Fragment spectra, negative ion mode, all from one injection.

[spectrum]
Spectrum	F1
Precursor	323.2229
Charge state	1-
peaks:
- 323.223=65 [precursor]
- 305.212=100 [C19H29O3- (loss of H2O)]
- 163.032=2
Assignment: Likely formula C19H32O4 ([M-H]-, ion C19H31O4-). Confidence 0.85. RT 73 s. CE 21.5.

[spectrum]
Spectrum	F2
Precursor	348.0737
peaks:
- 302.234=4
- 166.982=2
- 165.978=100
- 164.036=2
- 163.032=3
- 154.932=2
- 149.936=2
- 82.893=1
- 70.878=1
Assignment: Likely inorganic or metal-containing ion. Confidence 0.80. RT 107 s. CE 21.5.

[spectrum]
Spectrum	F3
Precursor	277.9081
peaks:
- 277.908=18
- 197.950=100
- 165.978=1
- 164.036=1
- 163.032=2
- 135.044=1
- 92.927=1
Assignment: Likely inorganic or metal-containing ion. Confidence 0.80. RT 53 s. CE 21.5.

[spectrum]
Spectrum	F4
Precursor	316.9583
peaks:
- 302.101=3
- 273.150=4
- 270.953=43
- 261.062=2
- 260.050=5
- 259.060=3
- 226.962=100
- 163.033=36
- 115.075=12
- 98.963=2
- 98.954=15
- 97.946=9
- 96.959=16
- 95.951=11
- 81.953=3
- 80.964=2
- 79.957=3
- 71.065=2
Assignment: Likely inorganic or metal-containing ion. Confidence 0.80. The spectrum may be mixed. RT 63 s. CE 21.5.

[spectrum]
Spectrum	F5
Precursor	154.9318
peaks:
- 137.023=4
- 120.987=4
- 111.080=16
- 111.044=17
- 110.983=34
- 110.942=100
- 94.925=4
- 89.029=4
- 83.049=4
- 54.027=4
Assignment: Likely inorganic or metal-containing ion. Confidence 0.80. RT 96 s. CE 21.5.

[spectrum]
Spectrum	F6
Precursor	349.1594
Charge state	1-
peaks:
- 303.234=11
- 303.154=91 [C17H23N2OS- (loss of CH2O2)]
- 256.868=9
- 233.855=8
- 180.965=9
- 167.974=22
- 166.981=66
- 165.978=100
- 163.033=25 [C8H7N2S- (loss of C10H18O3)]
- 79.091=8
Assignment: Tentative composition C18H25N2O3S-. Another ion of the same compound would help confirm this. Confidence 0.60. RT 107 s. CE 21.5.

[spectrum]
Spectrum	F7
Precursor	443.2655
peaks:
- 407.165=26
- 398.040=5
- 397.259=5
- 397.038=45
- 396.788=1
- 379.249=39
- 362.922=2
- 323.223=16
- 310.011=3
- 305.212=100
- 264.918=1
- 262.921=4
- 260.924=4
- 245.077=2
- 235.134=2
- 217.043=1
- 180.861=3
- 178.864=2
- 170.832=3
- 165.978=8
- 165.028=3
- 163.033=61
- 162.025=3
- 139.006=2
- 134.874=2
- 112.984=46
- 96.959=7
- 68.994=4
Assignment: Ion formula C23H39O8-; adduct and structure open. Much of the strong signal is not assigned to this ion. RT 61 s. CE 21.5.

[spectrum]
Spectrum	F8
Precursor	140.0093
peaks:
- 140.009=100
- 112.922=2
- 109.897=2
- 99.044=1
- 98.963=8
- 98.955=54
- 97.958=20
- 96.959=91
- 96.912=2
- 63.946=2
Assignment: Likely inorganic or metal-containing ion. Confidence 0.80. RT 57 s. CE 21.5.

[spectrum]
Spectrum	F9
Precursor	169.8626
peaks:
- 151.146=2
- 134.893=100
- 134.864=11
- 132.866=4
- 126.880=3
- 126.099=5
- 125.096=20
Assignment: Likely inorganic or metal-containing ion. Confidence 0.80. RT 13 s. CE 21.5.

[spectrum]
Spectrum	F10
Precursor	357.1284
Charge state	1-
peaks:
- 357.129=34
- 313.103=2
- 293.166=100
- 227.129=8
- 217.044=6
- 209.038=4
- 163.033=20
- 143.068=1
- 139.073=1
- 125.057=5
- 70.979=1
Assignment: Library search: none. Candidate ion formulas, none certain: C19H21N2O3S-, score 0.22. RT 63 s. CE 21.5.

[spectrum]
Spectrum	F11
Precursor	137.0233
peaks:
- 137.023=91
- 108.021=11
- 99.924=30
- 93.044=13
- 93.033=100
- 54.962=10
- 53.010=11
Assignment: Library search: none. No formula scored well. Mass differences fit CO2 to 93.033. The spectrum may be mixed. RT 13 s. CE 21.5.

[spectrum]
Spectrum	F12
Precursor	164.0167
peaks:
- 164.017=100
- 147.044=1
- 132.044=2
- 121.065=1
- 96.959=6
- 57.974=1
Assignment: Likely inorganic or metal-containing ion. Confidence 0.80. RT 67 s. CE 21.5.

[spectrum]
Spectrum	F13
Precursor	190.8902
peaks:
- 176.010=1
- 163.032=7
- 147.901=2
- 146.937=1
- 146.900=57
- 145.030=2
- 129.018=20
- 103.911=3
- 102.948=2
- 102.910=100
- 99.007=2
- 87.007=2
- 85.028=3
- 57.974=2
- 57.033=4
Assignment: Likely inorganic or metal-containing ion. Confidence 0.80. RT 60 s. CE 21.5.

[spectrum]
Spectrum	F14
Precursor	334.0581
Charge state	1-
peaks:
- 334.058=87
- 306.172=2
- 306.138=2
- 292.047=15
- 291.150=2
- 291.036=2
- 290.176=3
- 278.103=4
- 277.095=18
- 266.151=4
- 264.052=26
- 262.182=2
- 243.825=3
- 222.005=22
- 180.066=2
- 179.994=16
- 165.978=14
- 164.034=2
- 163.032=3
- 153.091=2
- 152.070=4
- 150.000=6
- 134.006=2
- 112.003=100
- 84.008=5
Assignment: Tentative composition C16H8N5O4-. Another ion of the same compound would help confirm this. Confidence 0.84. RT 78 s. CE 21.5.

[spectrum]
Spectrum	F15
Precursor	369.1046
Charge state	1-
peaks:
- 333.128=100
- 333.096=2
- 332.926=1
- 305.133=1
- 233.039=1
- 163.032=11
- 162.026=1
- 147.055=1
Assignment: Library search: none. Candidate ion formulas, none certain: C17H22ClN2O3S-, score 0.64. Top candidate: [M-H]- of C17H23ClN2O3S. Assuming C17H22ClN2O3S-: fragments: 333.128 C17H21N2O3S-, 163.032 C10H8Cl-. Mass differences fit HCl to 333.128. RT 61 s. CE 21.5.

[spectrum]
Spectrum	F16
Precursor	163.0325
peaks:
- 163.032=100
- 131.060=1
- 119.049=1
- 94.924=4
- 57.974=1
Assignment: Likely inorganic or metal-containing ion. Confidence 0.80. RT 59 s. CE 21.5.

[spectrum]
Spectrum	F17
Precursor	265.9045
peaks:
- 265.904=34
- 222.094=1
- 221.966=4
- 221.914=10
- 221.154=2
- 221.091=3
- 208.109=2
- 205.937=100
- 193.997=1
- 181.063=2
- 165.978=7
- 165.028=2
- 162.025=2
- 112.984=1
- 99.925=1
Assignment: Likely inorganic or metal-containing ion. Confidence 0.80. RT 66 s. CE 21.5.

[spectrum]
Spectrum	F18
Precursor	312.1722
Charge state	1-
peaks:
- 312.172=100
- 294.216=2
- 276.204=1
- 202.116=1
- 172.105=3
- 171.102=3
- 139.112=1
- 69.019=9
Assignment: Tentative composition C17H27O3S-. What was isolated is the M+1 isotope of that ion. RT 90 s. CE 21.5.

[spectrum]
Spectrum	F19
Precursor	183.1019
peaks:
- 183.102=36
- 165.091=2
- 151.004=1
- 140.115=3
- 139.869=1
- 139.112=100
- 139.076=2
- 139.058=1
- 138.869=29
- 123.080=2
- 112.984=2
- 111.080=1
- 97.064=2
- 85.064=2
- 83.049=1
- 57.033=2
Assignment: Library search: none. Candidate ion formulas, none certain: C4H16N4O2P-, score 0.08. Mass differences fit CO2 to 139.112. RT 64 s. CE 21.5.

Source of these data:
Source: Solanum lycopersicum
Acquired on: Thermo Q Exactive Plus Orbitrap
Sample metadata: extract: isopropanol/chloroform/methanol lipid extraction; treatment: control (no waterlogging); strain: Moneymaker; method: C30 reversed phase, negative mode; material: roots; chromatography: Reversed phase; Thermo Accucore C30 (150 x 2.1mm,2.6um)
Project: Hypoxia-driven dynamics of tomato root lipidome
